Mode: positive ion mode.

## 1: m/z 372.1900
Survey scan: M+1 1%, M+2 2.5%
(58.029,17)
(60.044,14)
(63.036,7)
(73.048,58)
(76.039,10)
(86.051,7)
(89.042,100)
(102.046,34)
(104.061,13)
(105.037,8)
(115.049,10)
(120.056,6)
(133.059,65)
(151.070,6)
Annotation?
Low-mass fragments fit 120.056 C6H6N3+, 76.039 C2H6NO2+, 60.044 C2H6NO+, 58.029 C2H4NO+. It comes off at 11.8 min. Energy setting: 50.

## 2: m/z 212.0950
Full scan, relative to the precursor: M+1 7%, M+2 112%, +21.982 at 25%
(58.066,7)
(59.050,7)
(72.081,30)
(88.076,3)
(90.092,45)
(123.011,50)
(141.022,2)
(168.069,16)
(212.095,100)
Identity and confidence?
The ion is C7H18NO4S+. Class: Organic sulfonic acids and derivatives. Confidence 1.00. It comes off at 10.6 min. Energy setting: 50.
Peak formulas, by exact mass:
- 212.095 = C7H18NO4S+ precursor
- 168.069 = C5H14NO3S+ loss of C2H4O
- 123.011 = C3H7O3S+ loss of C4H11NO
- 90.092 = C4H12NO+
- 88.076 = C4H10NO+
- 72.081 = C4H10N+
- 59.050 = C3H7O+
- 58.066 = C3H8N+
Ranked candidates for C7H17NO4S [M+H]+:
- C[N+](C)(CCO)CCCS(=O)(=O)[O-]: 30%
- other: 70%

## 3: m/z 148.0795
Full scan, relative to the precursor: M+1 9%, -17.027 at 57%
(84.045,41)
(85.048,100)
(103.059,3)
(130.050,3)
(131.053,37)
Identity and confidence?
The ion is C5H11N2O3+. The selected precursor is its M+1 isotope peak. It comes off at 10.9 min. Energy setting: 50.

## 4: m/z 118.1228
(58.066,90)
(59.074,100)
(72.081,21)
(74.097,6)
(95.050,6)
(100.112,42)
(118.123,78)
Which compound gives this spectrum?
[M+H]+ of C6H15NO, probably N,N-Diethylethanolamine, CCN(CC)CCO. Class: Organonitrogen compounds. Confidence 0.85. The spectrum may be mixed. It comes off at 7.7 min. Energy setting: 50.
Peak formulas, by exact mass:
- 118.123 = C6H16NO+ precursor
- 100.112 = C6H14N+ loss of H2O
- 74.097 = C4H12N+ loss of C2H4O
- 72.081 = C4H10N+ loss of C2H6O
- 58.066 = C3H8N+ loss of C3H8O
Ranked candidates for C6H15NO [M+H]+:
- N,N-Diethylethanolamine, CCN(CC)CCO: 85%
- other: 15%

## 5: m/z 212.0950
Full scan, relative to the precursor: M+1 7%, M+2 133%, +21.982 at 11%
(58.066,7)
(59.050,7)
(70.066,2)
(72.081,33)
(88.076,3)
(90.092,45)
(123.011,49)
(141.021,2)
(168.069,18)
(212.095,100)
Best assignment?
The ion is C7H18NO4S+. Class: Organic sulfonic acids and derivatives. Confidence 1.00. It comes off at 11.3 min. Energy setting: 50.
Peak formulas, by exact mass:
- 212.095 = C7H18NO4S+ precursor
- 168.069 = C5H14NO3S+ loss of C2H4O
- 141.021 = C3H9O4S+ loss of C4H9N
- 123.011 = C3H7O3S+ loss of C4H11NO
- 90.092 = C4H12NO+
- 88.076 = C4H10NO+
- 72.081 = C4H10N+
- 59.050 = C3H7O+
- 58.066 = C3H8N+
Ranked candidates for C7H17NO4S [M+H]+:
- C[N+](C)(CCO)CCCS(=O)(=O)[O-]: 30%
- other: 70%

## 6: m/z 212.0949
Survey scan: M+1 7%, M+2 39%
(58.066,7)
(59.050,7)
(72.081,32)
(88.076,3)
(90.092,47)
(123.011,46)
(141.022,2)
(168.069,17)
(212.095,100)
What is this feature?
The ion is C7H18NO4S+. Confidence 1.00. It comes off at 9.3 min. Energy setting: 50.
Peak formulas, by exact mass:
- 212.095 = C7H18NO4S+ precursor
- 168.069 = C5H14NO3S+ loss of C2H4O
- 123.011 = C3H7O3S+ loss of C4H11NO
- 90.092 = C4H12NO+
- 88.076 = C4H10NO+
- 72.081 = C4H10N+
- 59.050 = C3H7O+
- 58.066 = C3H8N+
Ranked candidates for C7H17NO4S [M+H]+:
- C[N+](C)(CCO)CCCS(=O)(=O)[O-]: 30%
- other: 70%

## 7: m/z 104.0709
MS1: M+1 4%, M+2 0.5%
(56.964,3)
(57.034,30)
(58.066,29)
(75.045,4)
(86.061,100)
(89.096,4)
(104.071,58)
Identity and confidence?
[M+H]+ of C4H9NO2; best candidate, uncertain: 3-aminoisobutanoic acid, CC(CN)C(=O)O. Confidence 0.62. It comes off at 8.3 min. Energy setting: 50.
Peak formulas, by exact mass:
- 104.071 = C4H10NO2+ precursor
- 86.061 = C4H8NO+ loss of H2O
- 75.045 = C3H7O2+ loss of CH3N
- 58.066 = C3H8N+ loss of CH2O2
- 57.034 = C3H5O+ loss of CH5NO
Ranked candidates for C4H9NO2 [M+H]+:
- 3-aminoisobutanoic acid, CC(CN)C(=O)O: 62%
- other: 38%

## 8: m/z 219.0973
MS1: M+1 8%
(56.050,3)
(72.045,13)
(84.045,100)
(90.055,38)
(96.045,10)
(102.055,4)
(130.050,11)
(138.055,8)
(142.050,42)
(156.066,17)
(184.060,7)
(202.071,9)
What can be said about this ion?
[M+H]+ of C8H14N2O5, probably gamma-glutamyl-beta-alanine, NC(CCC(=O)NCCC(=O)O)C(=O)O. Class: Carboxylic acids and derivatives. Confidence 0.75. It comes off at 11.6 min. Energy setting: 50.
Peak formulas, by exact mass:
- 202.071 = C8H12NO5+ loss of NH3
- 184.060 = C8H10NO4+ loss of H2O + NH3
- 156.066 = C7H10NO3+ loss of CH5NO2
- 142.050 = C6H8NO3+ loss of C2H7NO2
- 138.055 = C7H8NO2+ loss of CH7NO3
- 130.050 = C5H8NO3+ loss of C3H7NO2
- 102.055 = C4H8NO2+
- 96.045 = C5H6NO+
- 90.055 = C3H8NO2+
- 84.045 = C4H6NO+
- 72.045 = C3H6NO+
Ranked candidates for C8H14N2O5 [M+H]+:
- gamma-glutamyl-beta-alanine, NC(CCC(=O)NCCC(=O)O)C(=O)O: 75%
- CC(NC(=O)CCC(N)C(=O)O)C(=O)O: 4%
- other: 21%

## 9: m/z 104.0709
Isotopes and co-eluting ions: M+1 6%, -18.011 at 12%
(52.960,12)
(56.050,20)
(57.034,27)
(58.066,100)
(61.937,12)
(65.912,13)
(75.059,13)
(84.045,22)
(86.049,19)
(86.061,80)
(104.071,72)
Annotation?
[M+H]+ of C4H9NO2; a weak lead is 3-aminoisobutanoic acid, CC(CN)C(=O)O or something close to it. Confidence 0.55. It comes off at 11.5 min. Energy setting: 50.
Peak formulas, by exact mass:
- 104.071 = C4H10NO2+ precursor
- 86.061 = C4H8NO+ loss of H2O
- 58.066 = C3H8N+ loss of CH2O2
- 57.034 = C3H5O+ loss of CH5NO
- 56.050 = C3H6N+ loss of CH4O2
Ranked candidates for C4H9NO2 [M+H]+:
- 3-aminoisobutanoic acid, CC(CN)C(=O)O: 33%
- other: 67%

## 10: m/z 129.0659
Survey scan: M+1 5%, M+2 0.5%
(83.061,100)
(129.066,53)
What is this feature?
Likely formula C5H8N2O2 ([M+H]+, ion C5H9N2O2+). Class: Carboxylic acids and derivatives. Confidence 0.85. It comes off at 10.8 min. Energy setting: 50.
Peak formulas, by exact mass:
- 129.066 = C5H9N2O2+ precursor
- 83.061 = C4H7N2+ loss of CH2O2
Ranked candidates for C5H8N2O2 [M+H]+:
- 1,2,5,6-tetrahydropyrimidine-6-carboxylic acid, O=C(O)C1CC=NCN1: 6%
- 2-methyl-4,5-dihydro-1H-imidazole-5-carboxylic acid, CC1=NCC(C(=O)O)N1: 6%
- other: 88%

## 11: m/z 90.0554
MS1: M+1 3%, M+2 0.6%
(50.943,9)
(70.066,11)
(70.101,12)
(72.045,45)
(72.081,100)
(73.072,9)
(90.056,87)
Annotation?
Neutral losses: H2O to 72.045. It comes off at 11.7 min. Energy setting: 50.

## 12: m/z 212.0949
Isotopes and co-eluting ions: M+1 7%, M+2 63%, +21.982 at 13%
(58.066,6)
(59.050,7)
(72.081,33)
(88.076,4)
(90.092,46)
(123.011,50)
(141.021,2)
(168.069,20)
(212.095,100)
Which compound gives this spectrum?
The ion is C7H18NO4S+. Class: Organic sulfonic acids and derivatives. Confidence 1.00. It comes off at 8.3 min. Energy setting: 50.
Peak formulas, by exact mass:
- 212.095 = C7H18NO4S+ precursor
- 168.069 = C5H14NO3S+ loss of C2H4O
- 123.011 = C3H7O3S+ loss of C4H11NO
- 90.092 = C4H12NO+
- 88.076 = C4H10NO+
- 72.081 = C4H10N+
- 59.050 = C3H7O+
- 58.066 = C3H8N+
Ranked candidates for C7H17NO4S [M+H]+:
- C[N+](C)(CCO)CCCS(=O)(=O)[O-]: 30%
- other: 70%

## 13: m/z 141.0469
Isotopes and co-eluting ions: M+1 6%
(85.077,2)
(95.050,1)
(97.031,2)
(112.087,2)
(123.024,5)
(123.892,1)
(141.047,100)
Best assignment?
Not annotated. It comes off at 11.1 min. Energy setting: 50.

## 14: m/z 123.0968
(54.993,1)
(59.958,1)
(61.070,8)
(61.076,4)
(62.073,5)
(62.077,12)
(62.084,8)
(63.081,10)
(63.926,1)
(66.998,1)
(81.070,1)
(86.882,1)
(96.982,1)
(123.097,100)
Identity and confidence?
Low-mass fragments fit 61.076 C2H9N2+. It comes off at 7.8 min. Energy setting: 50.

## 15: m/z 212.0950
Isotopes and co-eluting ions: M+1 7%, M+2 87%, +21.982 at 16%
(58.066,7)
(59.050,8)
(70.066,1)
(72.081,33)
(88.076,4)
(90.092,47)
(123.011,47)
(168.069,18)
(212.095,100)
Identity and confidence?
The ion is C7H18NO4S+. Class: Organic sulfonic acids and derivatives. Confidence 1.00. It comes off at 9.9 min. Energy setting: 50.
Peak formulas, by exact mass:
- 212.095 = C7H18NO4S+ precursor
- 168.069 = C5H14NO3S+ loss of C2H4O
- 123.011 = C3H7O3S+ loss of C4H11NO
- 90.092 = C4H12NO+
- 88.076 = C4H10NO+
- 72.081 = C4H10N+
- 59.050 = C3H7O+
- 58.066 = C3H8N+
Ranked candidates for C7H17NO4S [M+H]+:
- C[N+](C)(CCO)CCCS(=O)(=O)[O-]: 30%
- other: 70%

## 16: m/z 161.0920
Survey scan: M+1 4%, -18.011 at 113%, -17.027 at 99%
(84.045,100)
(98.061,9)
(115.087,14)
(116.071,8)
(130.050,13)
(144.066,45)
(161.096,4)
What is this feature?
[M+H]+ of C6H12N2O3; best candidate, uncertain: N5-methylglutamine, CNC(=O)CCC(N)C(=O)O. Class: Carboxylic acids and derivatives. Confidence 0.68. It comes off at 9.9 min. Energy setting: 50.
Peak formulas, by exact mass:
- 144.066 = C6H10NO3+ loss of NH3
- 130.050 = C5H8NO3+ loss of CH5N
- 116.071 = C5H10NO2+ loss of CH3NO
- 115.087 = C5H11N2O+ loss of CH2O2
- 98.061 = C5H8NO+ loss of CH5NO2
- 84.045 = C4H6NO+ loss of C2H7NO2
Ranked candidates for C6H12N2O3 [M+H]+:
- N5-methylglutamine, CNC(=O)CCC(N)C(=O)O: 68%
- other: 32%

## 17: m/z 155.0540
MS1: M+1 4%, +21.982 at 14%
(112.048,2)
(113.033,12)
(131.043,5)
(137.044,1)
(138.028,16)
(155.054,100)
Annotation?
Likely formula C3H8N4O2 ([M+Na]+, ion C3H8N4NaO2+). Confidence 0.79. It comes off at 8.5 min. Energy setting: 50.
Peak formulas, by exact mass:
- 155.054 = C3H8N4NaO2+ precursor
- 138.028 = C3H5N3NaO2+ loss of NH3
- 113.033 = C2H6N2NaO2+ loss of CH2N2

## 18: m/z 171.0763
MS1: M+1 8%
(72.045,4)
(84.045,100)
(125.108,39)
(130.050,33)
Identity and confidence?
[M+H-H2O]+ of C7H12N2O4; best candidate, uncertain: Aceglutamide, CC(=O)NC(CCC(N)=O)C(=O)O. Confidence 0.57. It comes off at 11.3 min. Energy setting: 50.
Peak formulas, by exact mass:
- 130.050 = C5H8NO3+ loss of C2H3N
- 84.045 = C4H6NO+ loss of C3H5NO2
Ranked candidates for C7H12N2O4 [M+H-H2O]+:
- Aceglutamide, CC(=O)NC(CCC(N)=O)C(=O)O: 57%
- other: 43%

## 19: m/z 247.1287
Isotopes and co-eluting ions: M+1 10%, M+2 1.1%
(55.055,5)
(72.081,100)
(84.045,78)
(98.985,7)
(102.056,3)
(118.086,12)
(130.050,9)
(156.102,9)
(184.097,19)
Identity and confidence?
[M+H]+ of C10H18N2O5, probably gamma-glutamylvaline, CC(C)C(NC(=O)CCC(N)C(=O)O)C(=O)O. Confidence 0.70. It comes off at 9.7 min. Energy setting: 50.
Peak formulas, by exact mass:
- 184.097 = C9H14NO3+ loss of CH5NO2
- 156.102 = C8H14NO2+ loss of C2H5NO3
- 130.050 = C5H8NO3+
- 118.086 = C5H12NO2+
- 84.045 = C4H6NO+
- 72.081 = C4H10N+ valine immonium
- 55.055 = C4H7+
Ranked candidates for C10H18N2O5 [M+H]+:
- gamma-glutamylvaline, CC(C)C(NC(=O)CCC(N)C(=O)O)C(=O)O: 70%
- 2-amino-5-[[(1S)-1-carboxybutyl]amino]-5-oxopentanoic acid, CCCC(NC(=O)CCC(N)C(=O)O)C(=O)O: 4%
- other: 26%

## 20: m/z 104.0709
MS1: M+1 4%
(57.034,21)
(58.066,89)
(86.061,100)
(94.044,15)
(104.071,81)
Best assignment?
[M+H]+ of C4H9NO2; a weak lead is 3-aminoisobutanoic acid, CC(CN)C(=O)O or something close to it. Confidence 0.57. It comes off at 9.8 min. Energy setting: 50.
Peak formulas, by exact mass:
- 104.071 = C4H10NO2+ precursor
- 86.061 = C4H8NO+ loss of H2O
- 58.066 = C3H8N+ loss of CH2O2
- 57.034 = C3H5O+ loss of CH5NO
Ranked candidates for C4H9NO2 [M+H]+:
- 3-aminoisobutanoic acid, CC(CN)C(=O)O: 35%
- other: 65%

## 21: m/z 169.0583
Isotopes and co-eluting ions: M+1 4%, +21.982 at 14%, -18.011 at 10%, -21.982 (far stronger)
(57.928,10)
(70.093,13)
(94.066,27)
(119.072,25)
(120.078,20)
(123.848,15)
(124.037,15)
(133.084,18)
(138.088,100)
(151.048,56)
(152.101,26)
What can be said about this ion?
The ion is C5H10N2NaO3+. This scan alone may not settle the call. Some main peaks are unassigned, so the spectrum may be mixed. It comes off at 10.9 min. Energy setting: 50.

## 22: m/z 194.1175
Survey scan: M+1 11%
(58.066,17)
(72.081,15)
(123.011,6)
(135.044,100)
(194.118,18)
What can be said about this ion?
[M]+ of C11H16NO2; best candidate, uncertain: (4-carboxyphenyl)methyl-trimethylazanium, C[N+](C)(C)Cc1ccc(C(=O)O)cc1. Confidence 0.56. It comes off at 8.5 min. Energy setting: 50.
Peak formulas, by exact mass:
- 194.118 = C11H16NO2+ precursor
- 135.044 = C8H7O2+ loss of C3H9N
- 72.081 = C4H10N+
- 58.066 = C3H8N+
Ranked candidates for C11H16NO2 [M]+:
- (4-carboxyphenyl)methyl-trimethylazanium, C[N+](C)(C)Cc1ccc(C(=O)O)cc1: 56%
- (3-carboxyphenyl)methyl-trimethylazanium, C[N+](C)(C)Cc1cccc(C(=O)O)c1: 6%
- other: 38%

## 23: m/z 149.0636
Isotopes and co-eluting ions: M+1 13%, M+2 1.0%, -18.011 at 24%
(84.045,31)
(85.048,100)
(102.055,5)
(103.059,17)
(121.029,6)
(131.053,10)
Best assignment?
Neutral losses: CH2O2 to 103.059, CH2O2 + H2O to 85.048. It comes off at 11.3 min. Energy setting: 50.

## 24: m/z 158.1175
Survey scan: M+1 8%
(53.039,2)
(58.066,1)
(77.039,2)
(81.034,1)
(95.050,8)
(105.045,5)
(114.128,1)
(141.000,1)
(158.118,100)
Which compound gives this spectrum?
Likely formula C8H15NO2 ([M+H]+, ion C8H16NO2+). Confidence 0.71. It comes off at 9.2 min. Energy setting: 50.
Peak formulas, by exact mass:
- 158.118 = C8H16NO2+ precursor
- 114.128 = C7H16N+ loss of CO2
- 95.050 = C6H7O+ loss of C2H9NO
- 81.034 = C5H5O+ loss of C3H11NO
- 77.039 = C6H5+ loss of C2H11NO2
- 58.066 = C3H8N+
- 53.039 = C4H5+

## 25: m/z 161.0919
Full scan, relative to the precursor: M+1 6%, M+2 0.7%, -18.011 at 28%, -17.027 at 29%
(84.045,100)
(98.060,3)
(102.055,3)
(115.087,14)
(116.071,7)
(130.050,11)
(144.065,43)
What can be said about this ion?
[M+H]+ of C6H12N2O3; best candidate, uncertain: N5-methylglutamine, CNC(=O)CCC(N)C(=O)O. Class: Carboxylic acids and derivatives. Confidence 0.68. It comes off at 9.2 min. Energy setting: 50.
Peak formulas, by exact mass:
- 144.065 = C6H10NO3+ loss of NH3
- 130.050 = C5H8NO3+ loss of CH5N
- 116.071 = C5H10NO2+ loss of CH3NO
- 115.087 = C5H11N2O+ loss of CH2O2
- 84.045 = C4H6NO+ loss of C2H7NO2
Ranked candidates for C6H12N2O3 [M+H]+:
- N5-methylglutamine, CNC(=O)CCC(N)C(=O)O: 68%
- other: 32%

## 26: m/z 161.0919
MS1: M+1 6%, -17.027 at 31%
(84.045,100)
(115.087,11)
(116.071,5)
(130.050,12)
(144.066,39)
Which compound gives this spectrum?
[M+H]+ of C6H12N2O3; best candidate, uncertain: N5-methylglutamine, CNC(=O)CCC(N)C(=O)O. Confidence 0.68. It comes off at 8.9 min. Energy setting: 50.
Peak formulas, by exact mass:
- 144.066 = C6H10NO3+ loss of NH3
- 130.050 = C5H8NO3+ loss of CH5N
- 116.071 = C5H10NO2+ loss of CH3NO
- 115.087 = C5H11N2O+ loss of CH2O2
- 84.045 = C4H6NO+ loss of C2H7NO2
Ranked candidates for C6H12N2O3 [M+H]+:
- N5-methylglutamine, CNC(=O)CCC(N)C(=O)O: 68%
- other: 32%

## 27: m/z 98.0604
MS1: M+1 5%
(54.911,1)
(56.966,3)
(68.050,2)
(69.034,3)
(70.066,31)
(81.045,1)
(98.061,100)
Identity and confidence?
Neutral losses: CO to 70.066. Low-mass fragments fit 70.066 C4H8N+, 69.034 C4H5O+, 68.050 C4H6N+. Possible markers: 70.066 (proline immonium). It comes off at 9.9 min. Energy setting: 50.

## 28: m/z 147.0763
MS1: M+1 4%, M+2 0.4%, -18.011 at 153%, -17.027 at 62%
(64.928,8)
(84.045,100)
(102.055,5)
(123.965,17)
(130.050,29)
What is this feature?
[M+H]+ of C5H10N2O3; a weak lead is Glutamine, NC(=O)CCC(N)C(=O)O or something close to it. Class: Carboxylic acids and derivatives. Confidence 0.69. It comes off at 10.8 min. Energy setting: 50.
Peak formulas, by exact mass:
- 130.050 = C5H8NO3+ loss of NH3
- 102.055 = C4H8NO2+ loss of CH3NO
- 84.045 = C4H6NO+ loss of CH5NO2
Ranked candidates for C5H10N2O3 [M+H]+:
- Glutamine, NC(=O)CCC(N)C(=O)O: 46%
- other: 54%

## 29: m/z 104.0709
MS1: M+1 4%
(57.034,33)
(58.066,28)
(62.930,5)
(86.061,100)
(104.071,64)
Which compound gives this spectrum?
[M+H]+ of C4H9NO2; a weak lead is 3-aminoisobutanoic acid, CC(CN)C(=O)O or something close to it. Confidence 0.70. It comes off at 10.8 min. Energy setting: 50.
Peak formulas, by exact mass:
- 104.071 = C4H10NO2+ precursor
- 86.061 = C4H8NO+ loss of H2O
- 58.066 = C3H8N+ loss of CH2O2
- 57.034 = C3H5O+ loss of CH5NO
Ranked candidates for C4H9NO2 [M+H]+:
- 3-aminoisobutanoic acid, CC(CN)C(=O)O: 40%
- other: 60%

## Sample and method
Instrument: Q Exactive
This injection: run type: pooled QC; method: HILIC positive mode; chromatography: HILIC; SeQuant ZIC- pHILIC (150 x 2.1mm,5um); material: Bacterial cells
Data set: Homarine catabolism: Ruegeria pomeroyi DSS-3 comparative metabolomics under homarine and glucose supported growth
